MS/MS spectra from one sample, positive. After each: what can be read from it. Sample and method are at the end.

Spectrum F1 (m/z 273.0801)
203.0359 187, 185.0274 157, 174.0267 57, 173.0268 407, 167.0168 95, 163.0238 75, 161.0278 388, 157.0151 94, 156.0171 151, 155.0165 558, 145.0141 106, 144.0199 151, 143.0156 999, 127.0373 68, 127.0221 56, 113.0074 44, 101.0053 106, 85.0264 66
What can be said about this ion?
Formula candidates: C7H14N4NaO6+ (86% of fragment height). tR 0.3 min.

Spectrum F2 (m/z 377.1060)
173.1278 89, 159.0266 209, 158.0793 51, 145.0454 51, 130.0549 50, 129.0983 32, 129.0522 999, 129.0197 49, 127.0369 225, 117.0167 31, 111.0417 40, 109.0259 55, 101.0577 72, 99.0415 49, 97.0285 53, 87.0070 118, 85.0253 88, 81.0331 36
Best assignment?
Best ion formula, uncertain: C15H21O11+. Another ion of the same compound would help confirm this. Much of the strong signal is not assigned to this ion. tR 2.7 min.

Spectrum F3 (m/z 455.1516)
455.1505 999 <C19H28NaO11+ (precursor)>, 452.2469 25, 294.1008 54, 293.0980 344 <C13H18NaO6+>, 292.0897 109, 205.0448 126 <C9H10NaO4+>, 193.0848 29, 185.0396 32, 161.0563 37 <C8H10NaO2+>, 136.0769 24, 133.0619 18 <C7H10NaO+>
Annotation?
Best ion formula, uncertain: C19H28NaO11+. Estimated probability 0.70. tR 3.1 min.

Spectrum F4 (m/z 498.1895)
336.1202 98, 319.0966 29, 234.1101 51, 233.0566 139, 208.0780 31, 207.0773 238, 190.0512 87 <C10H8NO3+>, 177.0524 29, 164.0763 22, 163.0733 272, 145.0259 21, 144.0096 76, 132.0498 88, 131.0470 999, 130.0470 27, 116.0154 23, 104.0684 81, 103.0521 101
Which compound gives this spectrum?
Best ion formula, uncertain: C25H29ClN5O4+. Estimated probability 0.52. tR 4.1 min.

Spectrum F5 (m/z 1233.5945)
597.3841 79, 586.3831 56, 585.3784 117, 579.3639 76, 471.3489 58 <C30H47O4+>, 469.1545 215, 454.3389 234, 453.3343 841 <C30H45O3+>, 436.3280 112, 435.3250 456 <C30H43O2+>, 308.1023 132, 307.1002 999 <C12H19O9+>, 295.1009 64 <C11H19O9+>, 289.0906 377 <C12H17O8+>, 271.0810 182 <C12H15O7+>, 163.0572 506, 145.0465 441, 127.0355 172
Best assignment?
Best ion formula, uncertain: C59H93O27+. Estimated probability 0.60. tR 4.6 min.

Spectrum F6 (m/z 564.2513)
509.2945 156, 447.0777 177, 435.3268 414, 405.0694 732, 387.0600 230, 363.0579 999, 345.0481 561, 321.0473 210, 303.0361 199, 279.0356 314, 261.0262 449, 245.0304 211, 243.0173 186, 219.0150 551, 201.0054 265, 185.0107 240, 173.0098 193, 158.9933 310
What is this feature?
Unassigned. tR 4.7 min.

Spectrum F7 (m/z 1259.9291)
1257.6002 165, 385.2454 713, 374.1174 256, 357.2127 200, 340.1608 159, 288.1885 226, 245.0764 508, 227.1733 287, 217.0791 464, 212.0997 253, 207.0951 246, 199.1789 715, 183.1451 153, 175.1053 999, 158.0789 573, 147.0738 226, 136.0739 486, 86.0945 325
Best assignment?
Low-mass fragments fit 86.0945 C5H12N+. tR 5.2 min.

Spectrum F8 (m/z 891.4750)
874.4629 51, 873.4683 54 <C47H69O15+ (H2O lost)>, 471.3480 49 <C30H47O4+>, 454.3376 493, 453.3348 999 <C30H45O3+>, 437.3395 106 <C30H45O2+>, 436.3294 261, 435.3250 956 <C30H43O2+>, 297.1829 41 <C20H25O2+>, 289.0917 87 <C12H17O8+>, 229.0670 101 <C17H9O+>, 223.0611 41 <C11H11O5+>, 170.0493 42, 169.0480 244 <C8H9O4+>, 165.1267 56 <C11H17O+>, 149.1322 43 <C11H17+>, 127.0373 134 <C6H7O3+>, 109.0262 191
What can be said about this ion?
Best ion formula, uncertain: C47H71O16+. Estimated probability 0.59. tR 6.1 min.

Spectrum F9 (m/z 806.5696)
806.5682 848 <C44H82NNaO8P+ (precursor)>, 749.5092 44 <C41H75NaO8P+ (C3H7N lost)>, 748.4982 255, 747.4953 536 <C41H73NaO8P+ (C3H9N lost)>, 625.5096 94, 624.5030 265, 623.5045 628, 603.5250 29, 602.5214 122, 601.5216 278, 467.2519 53, 465.2345 40, 265.2502 41, 263.2310 34, 148.9972 55 <C2H7NaO4P+>, 146.9788 999, 86.0954 55 <C5H12N+>
What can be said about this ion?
Best ion formula, uncertain: C44H82NNaO8P+. Likely class: Glycerophospholipids. Estimated probability 0.74. tR 9.8 min.

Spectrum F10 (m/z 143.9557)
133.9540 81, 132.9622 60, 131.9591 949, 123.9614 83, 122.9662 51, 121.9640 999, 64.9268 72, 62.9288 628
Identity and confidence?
Likely inorganic or metal-containing ion. Estimated probability 0.80. tR 10.9 min.

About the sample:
Source given for the study: food metagenome
MS platform: maXis
Run details: material: food; method: C18 reverse phase, positive ESI, maXis Impact HD; extract: ethanol-water
Study: GFOP - Food - Plate1-26;28
Tags: Food, Global FoodOmics, GFOP, Beverage
MassIVE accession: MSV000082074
